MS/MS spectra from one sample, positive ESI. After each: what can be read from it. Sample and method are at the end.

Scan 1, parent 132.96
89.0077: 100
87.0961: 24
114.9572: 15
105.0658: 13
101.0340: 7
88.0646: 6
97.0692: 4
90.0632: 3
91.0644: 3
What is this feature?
Reads as inorganic or metal-containing ion. A better scan would help confirm this. RT 350 s.

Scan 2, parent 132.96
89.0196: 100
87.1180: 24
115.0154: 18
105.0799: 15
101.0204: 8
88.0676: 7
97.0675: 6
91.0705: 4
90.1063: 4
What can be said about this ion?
Reads as inorganic or metal-containing ion. A better scan would help confirm this. RT 351 s.

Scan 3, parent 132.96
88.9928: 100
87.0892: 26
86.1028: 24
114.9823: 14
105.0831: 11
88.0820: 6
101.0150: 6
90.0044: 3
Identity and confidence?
Reads as inorganic or metal-containing ion. A better scan would help confirm this. RT 348 s.

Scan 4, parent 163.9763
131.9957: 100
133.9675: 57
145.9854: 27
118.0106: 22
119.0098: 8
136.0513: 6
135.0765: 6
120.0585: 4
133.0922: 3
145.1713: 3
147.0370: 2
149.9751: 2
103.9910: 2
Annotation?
Reads as inorganic or metal-containing ion. A better scan would help confirm this. RT 350 s.

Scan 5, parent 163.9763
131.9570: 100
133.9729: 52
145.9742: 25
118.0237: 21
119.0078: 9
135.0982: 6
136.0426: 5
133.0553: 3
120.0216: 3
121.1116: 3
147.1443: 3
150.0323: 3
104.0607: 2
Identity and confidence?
Reads as inorganic or metal-containing ion. A better scan would help confirm this. RT 349 s.

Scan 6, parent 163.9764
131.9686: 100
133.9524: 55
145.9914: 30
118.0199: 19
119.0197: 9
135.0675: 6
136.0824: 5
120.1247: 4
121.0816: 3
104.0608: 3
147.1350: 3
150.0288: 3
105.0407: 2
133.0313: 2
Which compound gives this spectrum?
Reads as inorganic or metal-containing ion. A better scan would help confirm this. RT 345 s.

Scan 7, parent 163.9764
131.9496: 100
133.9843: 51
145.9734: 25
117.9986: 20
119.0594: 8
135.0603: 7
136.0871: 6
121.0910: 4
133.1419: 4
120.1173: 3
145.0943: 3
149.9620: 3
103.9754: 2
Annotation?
Reads as inorganic or metal-containing ion. A better scan would help confirm this. RT 347 s.

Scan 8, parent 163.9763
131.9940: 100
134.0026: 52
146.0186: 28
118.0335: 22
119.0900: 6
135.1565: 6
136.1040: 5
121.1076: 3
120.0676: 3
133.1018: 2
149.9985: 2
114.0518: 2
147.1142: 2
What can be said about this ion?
Reads as inorganic or metal-containing ion. A better scan would help confirm this. RT 348 s.

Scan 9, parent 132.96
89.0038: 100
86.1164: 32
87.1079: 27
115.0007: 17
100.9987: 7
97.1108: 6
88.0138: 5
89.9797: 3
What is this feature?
Reads as inorganic or metal-containing ion. A better scan would help confirm this. RT 347 s.

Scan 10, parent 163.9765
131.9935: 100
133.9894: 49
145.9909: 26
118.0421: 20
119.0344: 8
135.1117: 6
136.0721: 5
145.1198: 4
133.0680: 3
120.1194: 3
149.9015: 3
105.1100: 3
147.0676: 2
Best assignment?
Reads as inorganic or metal-containing ion. A better scan would help confirm this. RT 344 s.

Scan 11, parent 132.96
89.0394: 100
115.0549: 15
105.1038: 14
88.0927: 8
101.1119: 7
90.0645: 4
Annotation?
Reads as inorganic or metal-containing ion. A better scan would help confirm this. RT 343 s.

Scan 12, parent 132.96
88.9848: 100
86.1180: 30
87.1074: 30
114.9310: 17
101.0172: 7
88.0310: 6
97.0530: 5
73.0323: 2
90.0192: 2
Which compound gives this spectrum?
Reads as inorganic or metal-containing ion. A better scan would help confirm this. RT 344 s.

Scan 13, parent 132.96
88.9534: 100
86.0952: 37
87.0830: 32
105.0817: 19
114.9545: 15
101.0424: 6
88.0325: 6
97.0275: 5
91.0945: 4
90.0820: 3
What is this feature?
Reads as inorganic or metal-containing ion. A better scan would help confirm this. RT 342 s.

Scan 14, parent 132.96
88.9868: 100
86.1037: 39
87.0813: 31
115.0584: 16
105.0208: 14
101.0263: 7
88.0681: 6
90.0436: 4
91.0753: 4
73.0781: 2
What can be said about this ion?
Reads as inorganic or metal-containing ion. A better scan would help confirm this. RT 340 s.

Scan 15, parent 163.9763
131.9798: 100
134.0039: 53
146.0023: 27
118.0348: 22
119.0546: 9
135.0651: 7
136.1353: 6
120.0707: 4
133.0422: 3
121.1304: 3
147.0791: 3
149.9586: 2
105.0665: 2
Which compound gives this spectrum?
Reads as inorganic or metal-containing ion. A better scan would help confirm this. RT 340 s.

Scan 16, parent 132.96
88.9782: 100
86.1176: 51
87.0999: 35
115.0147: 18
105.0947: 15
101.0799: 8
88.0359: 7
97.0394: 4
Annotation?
Reads as inorganic or metal-containing ion. A better scan would help confirm this. RT 341 s.

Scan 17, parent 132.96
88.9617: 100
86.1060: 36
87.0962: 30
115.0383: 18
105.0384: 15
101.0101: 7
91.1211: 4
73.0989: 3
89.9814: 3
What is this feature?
Reads as inorganic or metal-containing ion. A better scan would help confirm this. RT 345 s.

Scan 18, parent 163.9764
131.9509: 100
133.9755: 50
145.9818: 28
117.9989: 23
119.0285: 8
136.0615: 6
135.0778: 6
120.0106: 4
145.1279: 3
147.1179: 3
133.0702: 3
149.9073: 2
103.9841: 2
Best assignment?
Reads as inorganic or metal-containing ion. A better scan would help confirm this. RT 343 s.

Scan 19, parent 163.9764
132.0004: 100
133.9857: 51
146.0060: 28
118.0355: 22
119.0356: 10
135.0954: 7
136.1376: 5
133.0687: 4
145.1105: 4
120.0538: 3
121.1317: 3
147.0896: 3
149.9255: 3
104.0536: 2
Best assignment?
Reads as inorganic or metal-containing ion. A better scan would help confirm this. RT 346 s.

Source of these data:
Organism: Homo sapiens
Mass spectrometer: LTQ Orbitrap Velos (Thermo Scientific)
Material: maternal plasma
Dataset: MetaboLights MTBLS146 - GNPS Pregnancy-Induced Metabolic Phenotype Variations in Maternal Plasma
